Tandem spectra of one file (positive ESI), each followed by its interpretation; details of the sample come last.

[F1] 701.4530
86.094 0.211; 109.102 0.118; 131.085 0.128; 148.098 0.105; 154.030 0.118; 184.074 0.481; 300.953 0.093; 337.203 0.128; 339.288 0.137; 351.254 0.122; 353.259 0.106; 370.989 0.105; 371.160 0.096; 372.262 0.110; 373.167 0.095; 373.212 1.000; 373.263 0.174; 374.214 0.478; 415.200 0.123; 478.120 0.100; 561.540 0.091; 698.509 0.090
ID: Fragments with one fitting formula: 131.085 C10H11+, 109.102 C8H13+. Formula: undetermined. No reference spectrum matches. tR 8.5 min.

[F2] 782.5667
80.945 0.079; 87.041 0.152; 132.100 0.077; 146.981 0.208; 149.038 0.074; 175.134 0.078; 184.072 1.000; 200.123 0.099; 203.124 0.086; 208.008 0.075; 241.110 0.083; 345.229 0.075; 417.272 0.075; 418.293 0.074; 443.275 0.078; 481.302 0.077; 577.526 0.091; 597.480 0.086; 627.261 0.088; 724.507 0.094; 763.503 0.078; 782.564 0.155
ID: Best ion formula, uncertain: C44H81NO8P+. Likely class: Glycerophospholipids. Estimated probability 0.80. tR 10.9 min.
Assigned peaks: 184.072 C9H12O4+• | 443.275 C20H44O8P+ | 782.564 C44H81NO8P+ (precursor)

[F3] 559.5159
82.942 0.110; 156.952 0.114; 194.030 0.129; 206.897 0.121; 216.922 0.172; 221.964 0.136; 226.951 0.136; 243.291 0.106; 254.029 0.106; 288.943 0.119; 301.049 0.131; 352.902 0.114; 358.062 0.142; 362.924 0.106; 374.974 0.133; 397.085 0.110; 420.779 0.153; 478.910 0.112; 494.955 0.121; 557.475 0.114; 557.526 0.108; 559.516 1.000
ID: Reads as inorganic or metal-containing ion. Estimated probability 0.65. tR 12.3 min.

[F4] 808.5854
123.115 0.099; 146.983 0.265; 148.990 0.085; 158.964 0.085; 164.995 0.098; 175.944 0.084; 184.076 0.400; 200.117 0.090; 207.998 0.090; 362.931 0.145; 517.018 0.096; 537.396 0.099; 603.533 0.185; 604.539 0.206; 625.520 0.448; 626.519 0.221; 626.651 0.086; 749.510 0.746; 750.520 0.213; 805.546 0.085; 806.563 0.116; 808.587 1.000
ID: Tentatively the lipid PC 38:5 (C46H82NO8P, [M+H]+). This scan alone may not settle the call. Estimated probability 0.70. tR 13.2 min.
Assigned peaks: 164.995 C4H6O5P+ | 184.076 C12H10NO+ | 537.396 C31H56NO4P+• | 603.533 C39H71O4+ | 604.539 C35H75NO4P+ | 749.510 C43H74O8P+ | 750.520 C43H75O8P+• | 808.587 C46H83NO8P+ (precursor)

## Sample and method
Source: Mus musculus
Mass spectrometer: maXis
Preparation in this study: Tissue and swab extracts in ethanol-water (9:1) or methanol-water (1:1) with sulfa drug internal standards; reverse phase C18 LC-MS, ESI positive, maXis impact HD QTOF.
Health: healthy
Method: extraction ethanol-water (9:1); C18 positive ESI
Genotype: germ free
Extract: ethanol-water (9:1)
Sex: female
Dataset: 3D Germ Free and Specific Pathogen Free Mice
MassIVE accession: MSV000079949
